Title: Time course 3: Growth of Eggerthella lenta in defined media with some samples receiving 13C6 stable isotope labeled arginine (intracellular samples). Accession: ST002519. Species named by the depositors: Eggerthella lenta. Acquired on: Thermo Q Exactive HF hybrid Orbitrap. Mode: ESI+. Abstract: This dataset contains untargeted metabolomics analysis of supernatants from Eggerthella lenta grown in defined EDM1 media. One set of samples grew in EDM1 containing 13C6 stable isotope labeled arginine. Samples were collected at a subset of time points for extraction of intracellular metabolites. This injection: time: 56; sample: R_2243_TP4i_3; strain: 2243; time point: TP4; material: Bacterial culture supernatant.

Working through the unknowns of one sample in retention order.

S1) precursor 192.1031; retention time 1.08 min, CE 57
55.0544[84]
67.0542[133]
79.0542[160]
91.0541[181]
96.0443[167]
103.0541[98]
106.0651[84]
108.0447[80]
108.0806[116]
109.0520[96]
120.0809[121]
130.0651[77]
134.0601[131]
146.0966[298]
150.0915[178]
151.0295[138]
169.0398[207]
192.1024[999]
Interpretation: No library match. No confident formula. Precursor loses C2H2O to 150.0915, CH2O2 to 146.0966. Fragments with one fitting formula: 150.0915 C9H12NO+, 146.0966 C10H12N+, 120.0809 C8H10N+, 108.0806 C7H10N+, 96.0443 C5H6NO+, 91.0541 C7H7+, 79.0542 C6H7+, 67.0542 C5H7+. Possible markers: 120.0809 (phenylalanine immonium), 91.0541 (benzyl or tropylium). The spectrum may be mixed.

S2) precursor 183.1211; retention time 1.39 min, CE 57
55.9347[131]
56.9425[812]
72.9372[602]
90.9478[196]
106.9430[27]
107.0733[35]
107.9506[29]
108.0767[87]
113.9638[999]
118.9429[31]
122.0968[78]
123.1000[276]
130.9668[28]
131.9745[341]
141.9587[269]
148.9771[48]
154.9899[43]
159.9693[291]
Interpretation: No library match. No confident formula. The spectrum may be mixed.

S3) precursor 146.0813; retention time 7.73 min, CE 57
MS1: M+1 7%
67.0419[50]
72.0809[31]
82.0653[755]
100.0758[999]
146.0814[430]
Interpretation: [M+H]+ of C6H11NO3; best candidate, uncertain: CN1CC(O)CC1C(=O)O. Confidence 0.62.
Possible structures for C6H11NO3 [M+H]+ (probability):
CN1CC(O)CC1C(=O)O 0.62
O=C(O)C1CCC(O)CN1 0.07
(4-hydroxy-1-methylpyrrolidin-2-yl) formate, CN1CC(O)CC1OC=O 0.04
other 0.27
